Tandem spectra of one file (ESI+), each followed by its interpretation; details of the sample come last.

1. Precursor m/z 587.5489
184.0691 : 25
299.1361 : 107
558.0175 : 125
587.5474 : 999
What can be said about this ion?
Composition C36H72N2NaO2+; not identified further. This ion alone may not settle the call. RT 9.3 min.

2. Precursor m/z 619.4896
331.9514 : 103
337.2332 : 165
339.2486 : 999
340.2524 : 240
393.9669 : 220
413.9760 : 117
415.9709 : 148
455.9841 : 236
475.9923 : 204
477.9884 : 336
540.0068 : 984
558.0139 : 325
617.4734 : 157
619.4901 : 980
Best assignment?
Best ion formula, uncertain: C36H68NaO6+. This ion alone may not settle the call. Much of the strong signal is not assigned to this ion. RT 9.2 min.

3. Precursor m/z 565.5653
145.0987 : 41
159.1194 : 37
197.1329 : 43
211.1453 : 71
281.2918 : 158
282.2773 : 987 <C18H36NO+>
283.2808 : 248
299.3036 : 222 <C18H39N2O+>
300.3046 : 86
309.3262 : 182 <C20H41N2+>
310.3094 : 999 <C20H40NO+>
311.3133 : 285
327.3331 : 119
328.3409 : 79
Best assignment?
Likely N-[2-(hexadecanoylamino)ethyl]octadecanamide, CCCCCCCCCCCCCCCCCC(=O)NCCNC(=O)CCCCCCCCCCCCCCC or a close isomer (C36H72N2O2, [M+H]+). Class: Fatty Acyls. This scan alone may not settle the call. Estimated probability 0.73. RT 9.3 min.
Candidates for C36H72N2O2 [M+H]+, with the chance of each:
  73% N-[2-(hexadecanoylamino)ethyl]octadecanamide, CCCCCCCCCCCCCCCCCC(=O)NCCNC(=O)CCCCCCCCCCCCCCC
  27% something else

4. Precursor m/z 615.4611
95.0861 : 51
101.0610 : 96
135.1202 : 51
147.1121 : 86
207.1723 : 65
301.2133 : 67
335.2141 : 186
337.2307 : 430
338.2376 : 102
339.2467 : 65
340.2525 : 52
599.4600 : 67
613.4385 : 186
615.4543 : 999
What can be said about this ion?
Best ion formula, uncertain: C36H64NaO6+. This scan alone may not settle the call. RT 8.7 min.

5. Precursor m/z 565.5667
133.0981 : 60
156.0913 : 42
159.1129 : 41 <C7H15N2O2+>
223.1499 : 44
281.2943 : 137 <C18H37N2+>
282.2780 : 999 <C18H36NO+>
283.2840 : 169
299.3066 : 212
309.3219 : 122
310.3085 : 723 <C20H40NO+>
311.3138 : 239
327.3324 : 136
328.3297 : 54
565.5649 : 39 <C36H73N2O2+ (precursor)>
Best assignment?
Likely N-[2-(hexadecanoylamino)ethyl]octadecanamide, CCCCCCCCCCCCCCCCCC(=O)NCCNC(=O)CCCCCCCCCCCCCCC or a close isomer (C36H72N2O2, [M+H]+). Estimated probability 0.72. RT 9.3 min.
Candidates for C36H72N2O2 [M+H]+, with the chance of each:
  72% N-[2-(hexadecanoylamino)ethyl]octadecanamide, CCCCCCCCCCCCCCCCCC(=O)NCCNC(=O)CCCCCCCCCCCCCCC
  28% something else

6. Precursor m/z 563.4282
184.0711 : 106 <C9H12O4+•>
247.1633 : 70
283.1881 : 210
284.1938 : 53
339.2485 : 999 <C18H36NaO4+>
340.2498 : 195
561.4072 : 52
563.4274 : 219 <C32H60NaO6+ (precursor)>
Best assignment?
Best ion formula, uncertain: C32H60NaO6+. Estimated probability 0.59. RT 8.5 min.

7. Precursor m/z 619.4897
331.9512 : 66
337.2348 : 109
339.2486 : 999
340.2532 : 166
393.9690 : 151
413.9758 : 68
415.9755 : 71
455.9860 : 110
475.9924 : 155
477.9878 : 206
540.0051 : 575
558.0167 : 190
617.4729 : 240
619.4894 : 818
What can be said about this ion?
Best ion formula, uncertain: C36H68NaO6+. This ion alone may not settle the call. RT 9.1 min.

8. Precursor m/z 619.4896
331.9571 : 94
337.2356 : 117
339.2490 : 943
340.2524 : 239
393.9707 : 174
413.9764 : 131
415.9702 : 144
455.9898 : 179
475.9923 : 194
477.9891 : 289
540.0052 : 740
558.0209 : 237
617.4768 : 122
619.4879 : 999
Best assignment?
Best ion formula, uncertain: C36H68NaO6+. This ion alone may not settle the call. Much of the strong signal is not assigned to this ion. RT 9.2 min.

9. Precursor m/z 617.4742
138.0550 : 19
264.2708 : 28
303.2249 : 12
335.2161 : 50 <C18H32NaO4+>
337.2344 : 411
338.2367 : 100
339.2498 : 182
340.2528 : 36
455.9957 : 14
475.9962 : 13
540.0020 : 33
558.0192 : 19
615.4617 : 88
617.4747 : 999 <C36H66NaO6+ (precursor)>
Identity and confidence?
Best ion formula, uncertain: C36H66NaO6+. This scan alone may not settle the call. Estimated probability 0.75. RT 8.9 min.

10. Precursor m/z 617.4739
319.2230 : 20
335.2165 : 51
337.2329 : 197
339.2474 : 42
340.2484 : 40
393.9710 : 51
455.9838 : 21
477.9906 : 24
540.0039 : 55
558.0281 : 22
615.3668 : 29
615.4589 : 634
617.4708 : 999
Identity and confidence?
Best ion formula, uncertain: C36H66NaO6+. This scan alone may not settle the call. RT 8.8 min.

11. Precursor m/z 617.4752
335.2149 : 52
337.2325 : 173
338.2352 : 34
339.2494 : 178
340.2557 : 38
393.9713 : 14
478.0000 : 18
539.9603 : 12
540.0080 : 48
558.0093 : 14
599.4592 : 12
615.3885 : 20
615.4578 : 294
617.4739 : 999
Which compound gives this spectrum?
Best ion formula, uncertain: C36H66NaO6+. This scan alone may not settle the call. RT 8.8 min.

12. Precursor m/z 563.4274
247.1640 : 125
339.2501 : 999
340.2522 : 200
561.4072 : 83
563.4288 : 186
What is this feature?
Likely formula C32H60O6 ([M+Na]+, ion C32H60NaO6+). This scan alone may not settle the call. Estimated probability 0.72. RT 8.4 min.

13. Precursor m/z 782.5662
146.9811 : 586 <C2H5NaO4P+>
184.0724 : 999
575.5043 : 110
577.5165 : 123
597.4850 : 272
598.4884 : 109
599.4979 : 211
600.5027 : 80
721.4763 : 205
722.4813 : 88
723.4923 : 195 <C39H73NaO8P+ loss of C3H9N>
724.4958 : 82
780.5511 : 249
782.5653 : 263 <C42H82NNaO8P+ (precursor)>
What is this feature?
Best ion formula, uncertain: C42H82NNaO8P+. Class: Glycerophospholipids. Estimated probability 0.86. RT 8.3 min.

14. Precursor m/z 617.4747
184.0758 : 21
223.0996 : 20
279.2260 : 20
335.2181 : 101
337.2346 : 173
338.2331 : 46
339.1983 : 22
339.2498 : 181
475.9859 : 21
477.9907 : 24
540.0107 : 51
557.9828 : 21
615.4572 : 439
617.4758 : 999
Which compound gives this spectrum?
Best ion formula, uncertain: C36H66NaO6+. This scan alone may not settle the call. RT 8.8 min.

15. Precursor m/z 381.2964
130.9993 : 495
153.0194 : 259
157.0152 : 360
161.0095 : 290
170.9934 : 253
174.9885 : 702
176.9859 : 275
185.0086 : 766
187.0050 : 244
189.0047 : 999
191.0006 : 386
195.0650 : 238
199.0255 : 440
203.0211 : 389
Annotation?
Composition C21H42NaO4+; not identified further. This ion alone may not settle the call. Much of the strong signal is not assigned to this ion. RT 8.4 min.

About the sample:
Species: Homo sapiens
Instrument: maXis
Study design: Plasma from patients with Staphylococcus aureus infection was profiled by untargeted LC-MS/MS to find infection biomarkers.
Material: plasma
Dataset: S aureus infection biomarkers
Keywords: GNPS, Metabolomics, plasma, human
Accession: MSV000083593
